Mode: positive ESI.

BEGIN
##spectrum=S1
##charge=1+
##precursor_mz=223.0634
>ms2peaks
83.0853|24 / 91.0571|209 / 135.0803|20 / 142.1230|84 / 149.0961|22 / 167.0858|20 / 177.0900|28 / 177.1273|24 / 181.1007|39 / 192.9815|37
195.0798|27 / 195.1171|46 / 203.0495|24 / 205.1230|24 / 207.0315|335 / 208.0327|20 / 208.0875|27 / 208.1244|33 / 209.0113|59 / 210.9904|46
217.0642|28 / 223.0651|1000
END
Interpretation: Small ions: 135.0803 C9H11O+, 83.0853 C6H11+. Retention 17.4 min.

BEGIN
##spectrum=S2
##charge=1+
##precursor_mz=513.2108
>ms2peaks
69.0696|169 "C5H9+" / 149.0232|1000 "C8H5O3+" / 150.0266|52 / 193.0493|847 "C10H9O4+" / 194.0526|55 / 199.0752|87 "C13H11O2+" / 217.0857|544 "C13H13O3+" / 218.0892|57 / 235.0961|44 "C13H15O4+" / 261.1118|95 "C15H17O4+"
341.0651|454 "C18H13O7+ (C10H20O2 lost)" / 342.0688|51 / 359.0758|476 "C18H15O8+ (C10H18O lost)" / 360.0797|57 / 383.1126|40 "C21H19O7+ (C7H14O2 lost)" / 427.1383|250 "C23H23O8+ (C5H10O lost)"
END
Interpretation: Ion formula probably C28H33O9+. Retention 17.4 min.

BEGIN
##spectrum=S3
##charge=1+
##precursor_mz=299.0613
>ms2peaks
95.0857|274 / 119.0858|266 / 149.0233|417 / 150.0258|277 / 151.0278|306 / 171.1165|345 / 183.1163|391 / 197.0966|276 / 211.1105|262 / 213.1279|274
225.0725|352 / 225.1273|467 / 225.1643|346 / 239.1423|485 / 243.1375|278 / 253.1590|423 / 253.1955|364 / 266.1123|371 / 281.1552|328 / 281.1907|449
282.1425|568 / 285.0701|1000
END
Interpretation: Small ions: 95.0857 C7H11+. Retention 17.4 min.

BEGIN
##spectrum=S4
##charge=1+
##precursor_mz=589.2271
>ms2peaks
69.0696|96 "C5H9+" / 149.0231|1000 "C8H5O3+" / 167.0344|46 "C8H7O4+" / 193.0500|94 "C10H9O4+" / 217.0857|356 "C13H13O3+" / 227.0524|52 / 235.0959|139 "C13H15O4+" / 253.1066|225 "C13H17O5+" / 269.0653|125 "C12H13O7+" / 321.1682|124
337.1297|59 / 383.1122|173 "C21H19O7+" / 401.1230|172 "C21H21O8+ (C9H16O4 lost)" / 427.1449|45
END
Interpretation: C30H37O12+; most likely C30H36O12 as [M+H]+. No structure assigned. Retention 17.5 min.

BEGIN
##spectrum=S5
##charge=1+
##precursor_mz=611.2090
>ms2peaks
135.0805|638 "C9H11O+" / 149.0236|235 "C8H5O3+" / 217.0868|219 "C13H13O3+" / 253.1077|220 "C13H17O5+" / 291.0479|125 "C12H12NaO7+" / 321.1682|348 "C16H26NaO5+" / 359.1146|133 / 383.1965|510 / 467.1389|118 / 525.1356|601 "C25H26NaO11+ (C5H10O lost)"
553.1404|124 / 553.2209|1000
END
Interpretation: C30H36NaO12+; most likely C30H36O12 as [M+Na]+. No structure assigned. A better scan would help confirm this. Retention 17.5 min.

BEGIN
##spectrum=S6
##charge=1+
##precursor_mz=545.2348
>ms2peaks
69.0696|29 "C5H9+" / 117.0542|23 "C5H9O3+" / 149.0232|70 "C8H5O3+" / 167.0338|48 "C8H7O4+" / 184.0733|64 "C9H12O4+•" / 217.0856|61 "C13H13O3+" / 225.0732|85 "C9H14NaO5+" / 253.1068|138 "C13H17O5+" / 254.1105|19 / 321.1694|315 "C18H25O5+"
322.1730|57 / 361.1617|125 "C18H26NaO6+ (C9H12O4 lost)" / 362.1661|20 / 373.0894|36 "C17H18NaO8+ (C10H20O2 lost)" / 459.0814|20 / 459.1088|29 / 459.1622|445 "C22H28NaO9+ (C5H10O lost)" / 460.1660|101 / 545.2353|1000 "C27H38NaO10+ precursor"
END
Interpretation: C27H38NaO10+; most likely C27H38O10 as [M+Na]+. No structure assigned. Retention 17.5 min.

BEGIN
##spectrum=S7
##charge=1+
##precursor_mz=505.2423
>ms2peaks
69.0697|289 "C5H9+" / 99.0075|62 "C4H3O3+" / 117.0183|41 "C4H5O4+" / 149.0233|889 "C8H5O3+" / 167.0338|317 "C8H7O4+" / 185.0444|49 "C8H9O5+" / 185.0807|66 "C9H13O4+" / 217.0858|686 "C13H13O3+" / 235.0964|302 "C13H15O4+" / 253.1069|1000 "C13H17O5+"
303.1596|48 "C18H23O4+" / 321.1695|365 "C18H25O5+ (C9H12O4 lost)"
END
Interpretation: Ion formula probably C27H37O9+. Retention 17.5 min.

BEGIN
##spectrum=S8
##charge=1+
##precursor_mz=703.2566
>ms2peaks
69.0696|90 "C5H9+" / 99.0075|98 "C4H3O3+" / 138.9998|114 "C4H4NaO4+" / 149.0232|606 "C8H5O3+" / 157.0497|141 "C7H9O4+" / 157.0833|137 "C6H14NaO3+" / 189.0544|108 "C11H9O3+" / 193.0496|192 "C10H9O4+" / 207.0646|322 "C11H11O4+" / 217.0869|164
255.0841|1000 "C10H16NaO6+" / 257.0785|131 "C13H14NaO4+" / 323.1479|106 "C17H23O6+" / 353.1605|107 "C18H25O7+" / 373.0894|495 "C17H18NaO8+" / 373.1585|116 "C28H21O+" / 391.1736|197 "C19H28NaO7+" / 471.1624|481 "C23H28NaO9+" / 489.1725|847 "C23H30NaO10+" / 587.1903|298
587.2618|156 / 703.2623|137 "C33H44NaO15+ precursor"
END
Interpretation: C33H44NaO15+; most likely C33H44O15 as [M+Na]+. No structure assigned. Retention 17.5 min.

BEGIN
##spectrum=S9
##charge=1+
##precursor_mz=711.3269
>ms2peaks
107.0489|117 "C7H7O+" / 135.0803|1000 "C9H11O+" / 147.0802|63 "C10H11O+" / 156.0655|77 "C7H10NO3+" / 161.0960|91 "C11H13O+" / 173.0959|361 "C12H13O+" / 234.1122|958 "C13H16NO3+" / 246.1115|45 "C14H16NO3+" / 250.1072|73 "C13H16NO4+" / 290.1382|179 "C16H20NO4+"
384.1800|140 "C22H26NO5+" / 483.2138|61 "C26H31N2O7+"
END
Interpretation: Ion formula probably C41H47N2O9+. Retention 17.6 min.

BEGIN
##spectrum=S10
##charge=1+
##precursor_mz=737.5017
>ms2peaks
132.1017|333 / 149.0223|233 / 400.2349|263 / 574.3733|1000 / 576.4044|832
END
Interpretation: Ion formula probably C36H74NaO13+. Another ion of the same compound would help confirm this. Retention 17.7 min.

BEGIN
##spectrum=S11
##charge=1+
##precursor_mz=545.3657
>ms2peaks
503.3194|1000 "C24H48NaO9+ (C3H6 lost)" / 504.3225|249
END
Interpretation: C27H54NaO9+; most likely C27H54O9 as [M+Na]+. No structure assigned. Likely class: Organooxygen compounds. Another ion of the same compound would help confirm this. Retention 17.7 min.

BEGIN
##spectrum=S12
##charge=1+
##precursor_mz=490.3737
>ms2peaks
104.1069|1000 "C5H14NO+" / 105.1101|80 / 132.1019|258 "C6H14NO2+" / 182.0578|45 / 490.3742|282 "C26H52NO7+ precursor"
END
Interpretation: Likely LDGCC 16:0, CCCCCCCCCCCCCCCC(=O)OCC(O)COC(OCC[N+](C)(C)C)C(=O)[O-] or a close isomer (C26H51NO7, [M+H]+). Retention 17.8 min.
Possible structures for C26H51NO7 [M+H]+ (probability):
- LDGCC 16:0, CCCCCCCCCCCCCCCC(=O)OCC(O)COC(OCC[N+](C)(C)C)C(=O)[O-] 83%
- not listed 17%

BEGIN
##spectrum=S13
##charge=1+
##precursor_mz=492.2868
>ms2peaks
104.1068|155 "C5H14NO+" / 109.0048|70 "C2H6O3P+" / 126.0314|138 "C2H9NO3P+" / 132.1018|41 "C6H14NO2+" / 136.9998|65 "C3H6O4P+" / 164.0471|126 "C5H11NO3P+" / 165.0311|146 "C5H10O4P+" / 182.0576|1000 "C5H13NO4P+"
END
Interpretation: Ion formula probably C27H43NO5P+. Another ion of the same compound would help confirm this. Retention 17.8 min.

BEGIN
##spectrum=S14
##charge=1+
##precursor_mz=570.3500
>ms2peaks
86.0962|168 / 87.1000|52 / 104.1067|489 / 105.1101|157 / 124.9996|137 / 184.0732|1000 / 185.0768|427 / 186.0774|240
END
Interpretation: Small ions: 104.1067 C5H14NO+, 86.0962 C5H12N+. Commonly read as 104.1067 (choline), though other structures fit. Retention 17.9 min.

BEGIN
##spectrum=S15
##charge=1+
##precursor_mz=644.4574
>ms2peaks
59.0490|56 "C3H7O+" / 73.0646|1000 "C4H9O+" / 76.0205|40 / 87.0438|168 "C4H7O2+" / 104.1075|54 / 145.0859|930 "C7H13O3+" / 184.0736|81
END
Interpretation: C31H66NO12+; most likely C31H62O12 as [M+NH4]+. No structure assigned. Retention 18.0 min.

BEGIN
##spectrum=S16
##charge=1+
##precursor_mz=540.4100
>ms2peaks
57.0333|1000 "C3H5O+" / 59.0490|928 "C3H7O+" / 69.0695|79 "C5H9+" / 75.0438|54 "C3H7O2+" / 81.0697|313 "C6H9+" / 87.0441|54 "C4H7O2+" / 97.0645|169 "C6H9O+" / 99.0802|631 "C6H11O+" / 101.0958|148 "C6H13O+" / 115.0752|679 "C6H11O2+"
117.0907|357 "C6H13O2+" / 149.0227|98 "C8H5O3+" / 157.1223|708 "C9H17O2+" / 158.1255|73 / 217.0865|51 "C13H13O3+" / 223.0961|69 "C12H15O4+" / 232.9271|78 / 253.1063|59 "C13H17O5+"
END
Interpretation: C27H58NO9+; most likely C27H54O9 as [M+NH4]+. No structure assigned. Likely class: Organooxygen compounds. Retention 18.0 min.
Possible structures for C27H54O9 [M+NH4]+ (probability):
- C=CCOCC(C)OCC(C)OCC(C)OCC(C)OCC(C)OCC(C)OCC(C)OCC(C)O (in silico) 19%
- C=CCOC(C)COC(C)COC(C)COC(C)COC(C)COC(C)COC(C)COC(C)CO (in silico) 3%
- not listed 78%

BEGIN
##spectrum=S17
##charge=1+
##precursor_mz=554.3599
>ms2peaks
86.0962|151 "C5H12N+" / 104.1068|1000 "C5H14NO+" / 124.9996|115 "C2H6O4P+" / 130.0861|62 "C6H12NO2+" / 184.0732|479 "C5H15NO4P+"
END
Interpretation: Ion formula probably C30H53NO6P+. Likely class: Glycerophospholipids. Retention 18.0 min.

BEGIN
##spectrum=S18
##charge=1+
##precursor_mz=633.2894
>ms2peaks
59.0486|41 "C3H7O+" / 69.0696|81 "C5H9+" / 104.1067|44 / 143.0495|41 "C10H7O+" / 149.0233|1000 "C8H5O3+" / 171.0431|46 "C11H7O2+" / 184.0722|64 / 189.0547|260 "C11H9O3+" / 207.0649|363 "C11H11O4+" / 217.0857|195 "C13H13O3+"
235.0960|89 "C13H15O4+" / 253.1059|119 / 275.1285|51 "C16H19O4+" / 283.0797|62 / 293.1368|132 / 351.1795|89 "C19H27O6+" / 373.0915|125 "C19H17O8+" / 383.1103|106 / 391.1729|136 / 401.1212|117
441.1555|116 "C24H25O8+ (C9H20O4 lost)" / 489.1719|130
END
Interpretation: Ion formula probably C33H45O12+. Retention 18.1 min.

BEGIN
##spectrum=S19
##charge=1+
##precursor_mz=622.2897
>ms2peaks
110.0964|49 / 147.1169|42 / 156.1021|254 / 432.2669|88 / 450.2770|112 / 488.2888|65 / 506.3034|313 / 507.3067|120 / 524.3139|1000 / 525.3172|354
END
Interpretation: Losses from the precursor: H3PO4 to 524.3139. Small ions: 156.1021 C8H14NO2+. Tentative formulas, best first: C33H46NNaO7P+ 0.15. Retention 18.1 min.

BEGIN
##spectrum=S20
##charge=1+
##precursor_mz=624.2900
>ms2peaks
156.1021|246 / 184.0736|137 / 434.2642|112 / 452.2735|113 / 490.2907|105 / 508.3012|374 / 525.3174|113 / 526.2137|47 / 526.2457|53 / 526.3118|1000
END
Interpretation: Losses from the precursor: H3PO4 to 526.3118. Small ions: 156.1021 C8H14NO2+. Retention 18.1 min.

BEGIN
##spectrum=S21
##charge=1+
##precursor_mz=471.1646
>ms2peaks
69.0698|57 "C5H9+" / 149.0235|1000 "C8H5O3+" / 150.0268|45 / 193.0497|299 "C10H9O4+" / 199.0756|56 "C13H11O2+" / 217.0861|259 "C13H13O3+" / 261.1122|79 "C15H17O4+" / 341.0659|327 "C18H13O7+ (C7H14O2 lost)" / 359.0766|66 "C18H15O8+ (C7H12O lost)" / 385.0921|68 "C20H17O8+ (C5H10O lost)"
471.1649|52 "C25H27O9+ precursor"
END
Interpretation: Ion formula probably C25H27O9+. Possibly formed in the source. Retention 18.2 min.

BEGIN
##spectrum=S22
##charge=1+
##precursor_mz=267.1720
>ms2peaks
98.9840|1000 "H4O4P+ (C12H24 lost)" / 116.9947|92 / 209.0922|75 / 225.1274|52 / 239.1433|49 / 252.1117|40 / 267.1740|278 "C12H28O4P+ precursor"
END
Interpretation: Likely Tributyl phosphate, CCCCOP(=O)(OCCCC)OCCCC (C12H27O4P, [M+H]+). Likely class: Organic phosphoric acids and derivatives. A better scan would help confirm this. Retention 18.3 min.
Possible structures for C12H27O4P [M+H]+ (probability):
- Tributyl phosphate, CCCCOP(=O)(OCCCC)OCCCC 76%
- Triisobutyl phosphate, CC(C)COP(=O)(OCC(C)C)OCC(C)C 3%
- not listed 21%

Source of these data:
Source given for the study: environmental samples
MS platform: Q Exactive
Preparation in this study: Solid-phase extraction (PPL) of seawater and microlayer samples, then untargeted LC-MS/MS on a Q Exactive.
Setting: seaspray mesocosm
Material: total organic matter
Extract: solid-phase extraction (PPL)
Title: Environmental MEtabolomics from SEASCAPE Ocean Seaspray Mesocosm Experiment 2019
